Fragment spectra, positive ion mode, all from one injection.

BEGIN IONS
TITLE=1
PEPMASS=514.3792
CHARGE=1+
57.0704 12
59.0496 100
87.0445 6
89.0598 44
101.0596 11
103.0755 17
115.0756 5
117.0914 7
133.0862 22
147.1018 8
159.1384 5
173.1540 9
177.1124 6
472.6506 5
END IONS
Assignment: Fragments with one fitting formula: 173.1540 C10H21O2+, 159.1384 C9H19O2+, 147.1018 C7H15O3+, 133.0862 C6H13O3+, 117.0914 C6H13O2+, 115.0756 C6H11O2+, 103.0755 C5H11O2+, 101.0596 C5H9O2+, 89.0598 C4H9O2+, 87.0445 C4H7O2+, 59.0496 C3H7O+, 57.0704 C4H9+. RT = 5.4 min

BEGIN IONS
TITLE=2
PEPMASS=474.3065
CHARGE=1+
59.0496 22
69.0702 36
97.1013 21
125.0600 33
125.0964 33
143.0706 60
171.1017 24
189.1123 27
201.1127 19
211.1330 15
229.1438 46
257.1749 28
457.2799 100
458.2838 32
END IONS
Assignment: [M+NH4]+ of C24H40O8; a weak lead is 1,8,15,22-tetraoxacyclooctacosane-2,9,16,23-tetrone, O=C1CCCCCOC(=O)CCCCCOC(=O)CCCCCOC(=O)CCCCCO1 or something close to it. (p = 0.52). RT = 5.8 min.
Annotated peaks: m/z 59.0496 C3H7O+; m/z 69.0702 C5H9+; m/z 97.1013 C7H13+; m/z 125.0600 C7H9O2+; m/z 125.0964 C8H13O+; m/z 143.0706 C7H11O3+; m/z 171.1017 C9H15O3+; m/z 189.1123 C9H17O4+; m/z 201.1127 C10H17O4+; m/z 211.1330 C12H19O3+; m/z 229.1438 C12H21O4+; m/z 257.1749 C14H25O4+; m/z 457.2799 C24H41O8+ (loss of NH3)

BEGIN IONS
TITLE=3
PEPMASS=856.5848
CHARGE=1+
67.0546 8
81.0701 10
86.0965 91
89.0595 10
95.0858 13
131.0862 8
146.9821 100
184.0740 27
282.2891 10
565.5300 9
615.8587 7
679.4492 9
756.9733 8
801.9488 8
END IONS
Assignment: Probably PC 40:6, C48H84NO8P, as [M+Na]+. (p = 0.86). RT = 5.9 min.
Annotated peaks: m/z 67.0546 C5H7+; m/z 81.0701 C6H9+; m/z 86.0965 C5H12N+; m/z 95.0858 C7H11+; m/z 131.0862 C10H11+; m/z 146.9821 C2H5NaO4P+; m/z 679.4492 C40H65NaO5P+ (loss of C8H19NO3)

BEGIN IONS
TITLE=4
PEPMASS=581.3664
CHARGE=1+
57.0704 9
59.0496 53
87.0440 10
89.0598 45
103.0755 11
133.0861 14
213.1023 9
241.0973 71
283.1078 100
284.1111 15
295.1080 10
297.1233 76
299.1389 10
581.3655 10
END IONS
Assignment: Ion formula C30H54NaO9+; adduct and structure open. Another ion of the same compound would help confirm this. RT = 5.9 min

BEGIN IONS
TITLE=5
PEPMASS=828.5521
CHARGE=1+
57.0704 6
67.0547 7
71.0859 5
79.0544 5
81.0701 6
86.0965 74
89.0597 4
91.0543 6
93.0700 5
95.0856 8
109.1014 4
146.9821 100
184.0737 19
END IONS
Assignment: Probably PC 38:6, C46H80NO8P, as [M+Na]+. (p = 0.81). RT = 5.9 min.
Annotated peaks: m/z 57.0704 C4H9+; m/z 67.0547 C5H7+; m/z 71.0859 C5H11+; m/z 79.0544 C6H7+; m/z 81.0701 C6H9+; m/z 86.0965 C5H12N+; m/z 91.0543 C7H7+; m/z 93.0700 C7H9+; m/z 95.0856 C7H11+; m/z 109.1014 C8H13+; m/z 146.9821 C2H5NaO4P+

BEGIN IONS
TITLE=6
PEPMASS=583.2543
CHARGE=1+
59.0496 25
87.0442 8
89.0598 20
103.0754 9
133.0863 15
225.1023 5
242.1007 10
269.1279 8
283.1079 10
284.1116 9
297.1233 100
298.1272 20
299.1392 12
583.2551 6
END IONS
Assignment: Tentative composition C33H35N4O6+. This scan alone may not settle the call. (p = 0.83). RT = 6.0 min.
Annotated peaks: m/z 59.0496 C3H7O+; m/z 87.0442 C4H7O2+; m/z 103.0754 C5H11O2+; m/z 225.1023 C14H13N2O+; m/z 242.1007 C9H14N4O4+•; m/z 269.1279 C16H17N2O2+; m/z 283.1079 C16H15N2O3+; m/z 297.1233 C17H17N2O3+; m/z 299.1392 C17H19N2O3+; m/z 583.2551 precursor

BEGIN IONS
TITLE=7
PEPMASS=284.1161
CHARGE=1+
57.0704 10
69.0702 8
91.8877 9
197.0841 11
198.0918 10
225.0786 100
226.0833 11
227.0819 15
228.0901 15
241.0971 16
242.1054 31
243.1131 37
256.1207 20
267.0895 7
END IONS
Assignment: Formula candidates: C13H19ClN3O2+, score 0.61; C12H19N3O3P+, score 0.09. The first would be C13H18ClN3O2 as [M+H]+. If C13H19ClN3O2+: fragments: 267.0895 C13H16ClN2O2+, 256.1207 C12H19ClN3O+, 242.1054 C11H17ClN3O+, 228.0901 C10H15ClN3O+, 225.0786 C11H14ClN2O+, 197.0841 C10H14ClN2+, 69.0702 C5H9+, 57.0704 C4H9+. Neutral losses: CO to 256.1207, C2H2O to 242.1054. RT = 6.1 min

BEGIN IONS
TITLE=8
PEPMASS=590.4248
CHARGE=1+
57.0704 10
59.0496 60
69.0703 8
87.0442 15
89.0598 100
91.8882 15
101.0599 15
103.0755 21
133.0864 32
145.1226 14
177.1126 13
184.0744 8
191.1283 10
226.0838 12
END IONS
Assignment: Tentative composition C31H60NO9+. This scan alone may not settle the call. (p = 0.72). RT = 6.2 min.
Chance of each structure for C31H56O9 [M+NH4]+: CCCCCCCCCc1ccc(OCCOCCOCCOCCOCCOCCOCCOCCO)cc1: 0.25; other: 0.75
Annotated peaks: m/z 57.0704 C4H9+; m/z 59.0496 C3H7O+; m/z 69.0703 C5H9+; m/z 87.0442 C4H7O2+; m/z 101.0599 C5H9O2+; m/z 103.0755 C5H11O2+; m/z 145.1226 C8H17O2+; m/z 191.1283 C9H19O4+; m/z 226.0838 C11H14O5+•

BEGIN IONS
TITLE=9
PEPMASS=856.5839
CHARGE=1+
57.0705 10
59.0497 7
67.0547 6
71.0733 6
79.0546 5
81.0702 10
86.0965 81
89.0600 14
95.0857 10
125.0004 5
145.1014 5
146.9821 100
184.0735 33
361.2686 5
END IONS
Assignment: Probably PC 40:6, C48H84NO8P, as [M+Na]+. (p = 0.88). RT = 6.2 min.
Annotated peaks: m/z 57.0705 C4H9+; m/z 59.0497 C3H7O+; m/z 67.0547 C5H7+; m/z 79.0546 C6H7+; m/z 81.0702 C6H9+; m/z 86.0965 C5H12N+; m/z 95.0857 C7H11+; m/z 145.1014 C11H13+; m/z 146.9821 C2H5NaO4P+

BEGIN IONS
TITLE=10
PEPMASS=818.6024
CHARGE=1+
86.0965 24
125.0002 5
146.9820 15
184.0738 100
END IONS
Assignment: Likely formula C48H84NO7P ([M+H]+, ion C48H85NO7P+). Likely class: Glycerophospholipids. (p = 0.89). RT = 6.4 min.
Annotated peaks: m/z 86.0965 C5H12N+; m/z 125.0002 C2H6O4P+; m/z 184.0738 C5H15NO4P+

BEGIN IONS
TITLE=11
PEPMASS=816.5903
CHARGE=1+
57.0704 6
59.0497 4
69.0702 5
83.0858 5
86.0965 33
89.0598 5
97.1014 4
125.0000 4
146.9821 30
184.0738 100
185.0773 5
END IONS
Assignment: Tentative composition C46H84NNaO7P+. Likely class: Glycerophospholipids. (p = 0.57). RT = 6.5 min.
Annotated peaks: m/z 57.0704 C4H9+; m/z 59.0497 C3H7O+; m/z 69.0702 C5H9+; m/z 83.0858 C6H11+; m/z 86.0965 C5H12N+; m/z 97.1014 C7H13+; m/z 146.9821 C2H5NaO4P+

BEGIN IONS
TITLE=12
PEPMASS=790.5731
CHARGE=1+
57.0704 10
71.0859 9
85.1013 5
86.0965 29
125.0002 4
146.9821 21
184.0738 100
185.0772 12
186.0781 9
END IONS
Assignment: Tentative composition C44H82NNaO7P+. Likely class: Glycerophospholipids. (p = 0.56). RT = 6.5 min.
Annotated peaks: m/z 57.0704 C4H9+; m/z 71.0859 C5H11+; m/z 85.1013 C6H13+; m/z 86.0965 C5H12N+; m/z 146.9821 C2H5NaO4P+

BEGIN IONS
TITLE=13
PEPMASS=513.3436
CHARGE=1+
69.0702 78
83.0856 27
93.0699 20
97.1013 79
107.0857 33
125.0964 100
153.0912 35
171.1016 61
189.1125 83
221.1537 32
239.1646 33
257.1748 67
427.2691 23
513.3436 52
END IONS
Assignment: Tentative composition C28H49O8+. (p = 0.74). RT = 6.6 min.
Annotated peaks: m/z 69.0702 C5H9+; m/z 83.0856 C6H11+; m/z 93.0699 C7H9+; m/z 97.1013 C7H13+; m/z 107.0857 C8H11+; m/z 125.0964 C8H13O+; m/z 153.0912 C9H13O2+; m/z 171.1016 C9H15O3+; m/z 189.1125 C9H17O4+; m/z 221.1537 C14H21O2+; m/z 239.1646 C14H23O3+; m/z 257.1748 C14H25O4+; m/z 427.2691 C23H39O7+ (loss of C5H10O); m/z 513.3436 precursor

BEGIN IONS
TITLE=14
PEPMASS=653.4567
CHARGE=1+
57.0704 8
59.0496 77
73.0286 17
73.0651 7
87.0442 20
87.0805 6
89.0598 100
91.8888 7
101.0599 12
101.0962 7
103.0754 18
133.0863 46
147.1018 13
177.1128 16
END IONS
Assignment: Fragments with one fitting formula: 147.1018 C7H15O3+, 133.0863 C6H13O3+, 103.0754 C5H11O2+, 101.0962 C6H13O+, 101.0599 C5H9O2+, 89.0598 C4H9O2+, 87.0805 C5H11O+, 87.0442 C4H7O2+, 73.0651 C4H9O+, 73.0286 C3H5O2+, 59.0496 C3H7O+, 57.0704 C4H9+. RT = 6.7 min

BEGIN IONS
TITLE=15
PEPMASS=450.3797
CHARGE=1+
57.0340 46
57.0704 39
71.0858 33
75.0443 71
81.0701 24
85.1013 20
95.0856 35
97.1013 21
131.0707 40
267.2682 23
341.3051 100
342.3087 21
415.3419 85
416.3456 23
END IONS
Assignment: [M+NH4]+ of C24H48O6; a weak lead is 3-(2,3-Dihydroxypropoxy)-2-hydroxypropyl stearate, CCCCCCCCCCCCCCCCCC(=O)OCC(O)COCC(O)CO or something close to it. Likely class: Glycerolipids. (p = 0.53). RT = 6.8 min.
Chance of each structure for C24H48O6 [M+NH4]+: 3-(2,3-Dihydroxypropoxy)-2-hydroxypropyl stearate, CCCCCCCCCCCCCCCCCC(=O)OCC(O)COCC(O)CO: 0.53; CCCCCCCCCCCCCCCCCC(=O)OC(CO)COCC(O)CO: 0.09; CC(C)CCCCCCCCCCCCCCC(=O)OCC(O)COCC(O)CO: 0.05; [2-(2,3-dihydroxypropoxy)-3-hydroxypropyl] octadecanoate, CCCCCCCCCCCCCCCCCC(=O)OCC(CO)OCC(O)CO: 0.03; other: 0.30
Annotated peaks: m/z 57.0340 C3H5O+; m/z 57.0704 C4H9+; m/z 71.0858 C5H11+; m/z 75.0443 C3H7O2+; m/z 81.0701 C6H9+; m/z 85.1013 C6H13+; m/z 95.0856 C7H11+; m/z 97.1013 C7H13+; m/z 131.0707 C6H11O3+; m/z 341.3051 C21H41O3+ (loss of C3H11NO3); m/z 415.3419 C24H47O5+ (loss of H2O + NH3)

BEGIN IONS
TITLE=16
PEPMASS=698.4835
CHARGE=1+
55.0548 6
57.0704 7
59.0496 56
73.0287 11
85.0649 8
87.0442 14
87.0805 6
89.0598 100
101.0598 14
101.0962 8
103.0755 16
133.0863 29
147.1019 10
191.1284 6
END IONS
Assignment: Formula candidates: C38H68NO10+, score 0.72. If C38H68NO10+: main product ions: 191.1284 C9H19O4+, 147.1019 C7H15O3+, 103.0755 C5H11O2+, 101.0962 C6H13O+, 101.0598 C5H9O2+, 87.0805 C5H11O+, 87.0442 C4H7O2+, 85.0649 C5H9O+, 73.0287 C3H5O2+, 59.0496 C3H7O+, 57.0704 C4H9+, 55.0548 C4H7+. RT = 6.8 min

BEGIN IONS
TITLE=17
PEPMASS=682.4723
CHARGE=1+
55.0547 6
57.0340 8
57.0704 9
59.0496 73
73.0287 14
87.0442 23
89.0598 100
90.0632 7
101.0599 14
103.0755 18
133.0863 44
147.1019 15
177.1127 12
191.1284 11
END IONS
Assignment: Fragments with one fitting formula: 147.1019 C7H15O3+, 133.0863 C6H13O3+, 103.0755 C5H11O2+, 101.0599 C5H9O2+, 89.0598 C4H9O2+, 87.0442 C4H7O2+, 73.0287 C3H5O2+, 59.0496 C3H7O+, 57.0704 C4H9+, 57.0340 C3H5O+, 55.0547 C4H7+. RT = 6.9 min

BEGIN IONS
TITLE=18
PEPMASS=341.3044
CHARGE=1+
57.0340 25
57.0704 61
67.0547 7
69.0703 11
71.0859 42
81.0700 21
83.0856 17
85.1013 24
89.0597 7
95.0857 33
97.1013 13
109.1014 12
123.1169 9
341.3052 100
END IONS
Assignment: Probably MG 18:0, C21H42O4, as [M+H-H2O]+. (p = 0.80). RT = 7.0 min.
Annotated peaks: m/z 57.0340 C3H5O+; m/z 57.0704 C4H9+; m/z 67.0547 C5H7+; m/z 69.0703 C5H9+; m/z 71.0859 C5H11+; m/z 81.0700 C6H9+; m/z 83.0856 C6H11+; m/z 85.1013 C6H13+; m/z 95.0857 C7H11+; m/z 97.1013 C7H13+; m/z 109.1014 C8H13+; m/z 123.1169 C9H15+; m/z 341.3052 precursor

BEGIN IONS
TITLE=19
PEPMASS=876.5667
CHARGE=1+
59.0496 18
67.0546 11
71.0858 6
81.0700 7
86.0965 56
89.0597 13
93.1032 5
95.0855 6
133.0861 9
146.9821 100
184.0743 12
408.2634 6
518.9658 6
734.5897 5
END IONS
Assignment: Fragments with one fitting formula: 133.0861 C6H13O3+, 95.0855 C7H11+, 89.0597 C4H9O2+, 86.0965 C5H12N+, 81.0700 C6H9+, 71.0858 C5H11+, 67.0546 C5H7+, 59.0496 C3H7O+. RT = 7.1 min

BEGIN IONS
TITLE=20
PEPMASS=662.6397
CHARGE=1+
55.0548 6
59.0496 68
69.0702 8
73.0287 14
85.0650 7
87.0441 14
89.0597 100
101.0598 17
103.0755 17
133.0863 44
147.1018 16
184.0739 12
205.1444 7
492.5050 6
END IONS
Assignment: Fragments with one fitting formula: 147.1018 C7H15O3+, 133.0863 C6H13O3+, 103.0755 C5H11O2+, 101.0598 C5H9O2+, 89.0597 C4H9O2+, 87.0441 C4H7O2+, 85.0650 C5H9O+, 73.0287 C3H5O2+, 69.0702 C5H9+, 59.0496 C3H7O+, 55.0548 C4H7+. RT = 7.3 min

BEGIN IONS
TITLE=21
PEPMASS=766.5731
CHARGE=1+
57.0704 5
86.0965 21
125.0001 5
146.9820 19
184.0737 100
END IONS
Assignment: Tentative composition C44H81NO7P+. Likely class: Glycerophospholipids. (p = 0.79). RT = 7.3 min.
Annotated peaks: m/z 57.0704 C4H9+; m/z 86.0965 C5H12N+; m/z 125.0001 C2H6O4P+; m/z 184.0737 C5H15NO4P+

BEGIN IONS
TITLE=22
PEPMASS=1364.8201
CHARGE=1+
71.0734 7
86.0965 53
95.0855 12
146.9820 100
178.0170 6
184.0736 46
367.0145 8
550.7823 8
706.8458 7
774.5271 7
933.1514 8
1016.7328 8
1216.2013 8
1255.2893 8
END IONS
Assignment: Fragments with one fitting formula: 95.0855 C7H11+, 86.0965 C5H12N+. RT = 7.3 min

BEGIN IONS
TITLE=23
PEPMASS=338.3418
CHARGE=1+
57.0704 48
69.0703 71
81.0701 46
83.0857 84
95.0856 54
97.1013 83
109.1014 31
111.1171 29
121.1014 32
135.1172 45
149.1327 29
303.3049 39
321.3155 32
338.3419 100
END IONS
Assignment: Likely formula C22H43NO ([M+H]+, ion C22H44NO+). Likely class: Fatty Acyls. (p = 0.95). RT = 7.5 min.
Annotated peaks: m/z 57.0704 C4H9+; m/z 69.0703 C5H9+; m/z 81.0701 C6H9+; m/z 83.0857 C6H11+; m/z 95.0856 C7H11+; m/z 97.1013 C7H13+; m/z 109.1014 C8H13+; m/z 111.1171 C8H15+; m/z 121.1014 C9H13+; m/z 135.1172 C10H15+; m/z 149.1327 C11H17+ (loss of C11H27NO); m/z 303.3049 C22H39+ (loss of H2O + NH3); m/z 321.3155 C22H41O+ (loss of NH3); m/z 338.3419 precursor

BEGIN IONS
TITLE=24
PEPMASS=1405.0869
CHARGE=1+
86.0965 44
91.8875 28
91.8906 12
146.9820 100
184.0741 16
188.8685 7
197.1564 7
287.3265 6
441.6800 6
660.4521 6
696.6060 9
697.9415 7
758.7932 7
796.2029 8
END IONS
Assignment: Fragments with one fitting formula: 86.0965 C5H12N+. RT = 7.5 min

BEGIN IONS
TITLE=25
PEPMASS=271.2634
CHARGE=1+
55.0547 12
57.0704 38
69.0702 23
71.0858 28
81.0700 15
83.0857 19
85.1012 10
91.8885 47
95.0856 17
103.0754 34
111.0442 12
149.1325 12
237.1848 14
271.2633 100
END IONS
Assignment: Likely formula C17H34O2 ([M+H]+, ion C17H35O2+). (p = 0.98). RT = 7.6 min.
Annotated peaks: m/z 55.0547 C4H7+; m/z 57.0704 C4H9+; m/z 69.0702 C5H9+; m/z 71.0858 C5H11+; m/z 81.0700 C6H9+ (loss of C11H26O2); m/z 83.0857 C6H11+ (loss of C11H24O2); m/z 85.1012 C6H13+ (loss of C11H22O2); m/z 95.0856 C7H11+ (loss of C10H24O2); m/z 103.0754 C5H11O2+ (loss of C12H24); m/z 149.1325 C11H17+ (loss of C6H18O2); m/z 271.2633 precursor

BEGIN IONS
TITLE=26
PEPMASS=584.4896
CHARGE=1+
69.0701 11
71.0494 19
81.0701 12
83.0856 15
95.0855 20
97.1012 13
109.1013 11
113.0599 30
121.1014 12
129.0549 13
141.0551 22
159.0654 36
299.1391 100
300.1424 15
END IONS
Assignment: Fragments with one fitting formula: 159.0654 C7H11O4+, 141.0551 C7H9O3+, 129.0549 C6H9O3+, 121.1014 C9H13+, 113.0599 C6H9O2+, 109.1013 C8H13+, 97.1012 C7H13+, 95.0855 C7H11+, 83.0856 C6H11+, 81.0701 C6H9+, 71.0494 C4H7O+, 69.0701 C5H9+. RT = 7.6 min

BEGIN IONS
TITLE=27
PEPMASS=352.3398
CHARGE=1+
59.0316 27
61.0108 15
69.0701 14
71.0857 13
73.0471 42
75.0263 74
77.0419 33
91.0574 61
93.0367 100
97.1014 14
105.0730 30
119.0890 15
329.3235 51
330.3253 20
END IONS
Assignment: Fragments with one fitting formula: 97.1014 C7H13+, 71.0857 C5H11+, 69.0701 C5H9+. RT = 8.2 min

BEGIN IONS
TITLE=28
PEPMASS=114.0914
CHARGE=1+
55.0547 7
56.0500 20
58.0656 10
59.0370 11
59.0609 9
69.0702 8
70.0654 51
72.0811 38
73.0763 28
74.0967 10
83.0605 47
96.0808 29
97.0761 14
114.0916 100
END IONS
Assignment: Likely formula C6H11NO ([M+H]+, ion C6H12NO+). (p = 0.76). RT = 8.2 min.
Annotated peaks: m/z 55.0547 C4H7+ (loss of C2H5NO); m/z 56.0500 C3H6N+ (loss of C3H6O); m/z 58.0656 C3H8N+ (loss of C3H4O); m/z 69.0702 C5H9+ (loss of CH3NO); m/z 70.0654 C4H8N+ (loss of C2H4O); m/z 72.0811 C4H10N+ (loss of C2H2O); m/z 96.0808 C6H10N+ (loss of H2O); m/z 114.0916 precursor

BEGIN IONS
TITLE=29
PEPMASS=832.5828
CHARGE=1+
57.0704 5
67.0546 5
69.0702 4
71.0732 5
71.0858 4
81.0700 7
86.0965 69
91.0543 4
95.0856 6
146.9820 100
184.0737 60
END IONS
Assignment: Tentative composition C46H84NNaO8P+. Likely class: Glycerophospholipids. (p = 0.81). RT = 8.3 min.
Annotated peaks: m/z 57.0704 C4H9+; m/z 67.0546 C5H7+; m/z 69.0702 C5H9+; m/z 71.0858 C5H11+; m/z 81.0700 C6H9+; m/z 86.0965 C5H12N+; m/z 91.0543 C7H7+; m/z 95.0856 C7H11+; m/z 146.9820 C2H5NaO4P+

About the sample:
Organism or sample type: Homo sapiens
Instrument: Q Exactive
Study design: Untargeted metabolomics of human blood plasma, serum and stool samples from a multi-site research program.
Title: U19 BEAM-Wake Forest Metabolomic Samples
